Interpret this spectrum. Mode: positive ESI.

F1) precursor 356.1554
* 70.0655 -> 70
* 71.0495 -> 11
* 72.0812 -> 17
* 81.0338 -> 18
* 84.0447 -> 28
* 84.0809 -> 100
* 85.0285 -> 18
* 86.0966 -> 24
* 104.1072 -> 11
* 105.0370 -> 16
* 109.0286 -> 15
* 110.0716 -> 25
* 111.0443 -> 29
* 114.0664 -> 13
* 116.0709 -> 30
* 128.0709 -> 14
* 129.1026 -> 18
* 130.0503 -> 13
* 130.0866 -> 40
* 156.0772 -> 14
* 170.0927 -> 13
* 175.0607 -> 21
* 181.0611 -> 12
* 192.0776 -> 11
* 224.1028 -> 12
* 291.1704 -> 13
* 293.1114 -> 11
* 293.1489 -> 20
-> Small ions: 170.0927 C7H12N3O2+, 156.0772 C6H10N3O2+, 130.0866 C6H12NO2+, 130.0503 C5H8NO3+, 129.1026 C6H13N2O+, 128.0709 C6H10NO2+, 116.0709 C5H10NO2+, 114.0664 C4H8N3O+, 111.0443 C6H7O2+, 110.0716 C5H8N3+, 109.0286 C6H5O2+, 104.1072 C5H14NO+, 86.0966 C5H12N+, 85.0285 C4H5O2+, 84.0809 C5H10N+, 84.0447 C4H6NO+, 81.0338 C5H5O+, 72.0812 C4H10N+, 71.0495 C4H7O+, 70.0655 C4H8N+. Often a marker: 110.0716 (histidine immonium), 84.0809 (lysine or pipecolate immonium), 84.0447 (glutamate or glutamine fragment); isomers are possible. Retention 0.3 min.

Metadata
Organism or sample type: Mus musculus
Instrument: Q Exactive
Run details: material: feces; treatment: mono-colonized with Paraprevotella clara
Data set: Mono-Colonized GF Reporter Mice
